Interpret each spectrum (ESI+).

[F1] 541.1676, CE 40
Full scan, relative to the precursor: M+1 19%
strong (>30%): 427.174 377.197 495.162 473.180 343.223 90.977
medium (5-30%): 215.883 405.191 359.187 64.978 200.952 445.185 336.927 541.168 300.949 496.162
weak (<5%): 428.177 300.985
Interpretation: Ranked ion formulas (unconfirmed): C24H33N2O8S2+ (score 0.31, explains 72%). RT 8.3 min.

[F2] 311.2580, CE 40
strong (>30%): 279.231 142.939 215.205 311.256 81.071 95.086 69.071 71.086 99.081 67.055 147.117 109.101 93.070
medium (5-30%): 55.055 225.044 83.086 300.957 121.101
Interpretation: Ion formula C19H35O3+; adduct and structure open. The spectrum may be mixed. RT 8.3 min.

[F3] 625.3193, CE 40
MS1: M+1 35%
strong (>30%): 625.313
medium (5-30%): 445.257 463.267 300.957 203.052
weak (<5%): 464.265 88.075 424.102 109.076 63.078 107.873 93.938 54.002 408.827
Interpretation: Mass differences fit C6H10O5 to 463.267, C6H12O6 to 445.257. RT 8.3 min.

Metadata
Species: Triticum aestivum
MS platform: Thermo Q Exactive HF-X Orbitrap
Strain: Zhoumai 22
Extract: 80% methanol
Method: positive polarity, C18
Material: grain
Run details: chromatography: Reversed phase; Thermo Hypersil GOLD C18 (100 x 2.1mm, 1.9um); cultivar: ZM22
Data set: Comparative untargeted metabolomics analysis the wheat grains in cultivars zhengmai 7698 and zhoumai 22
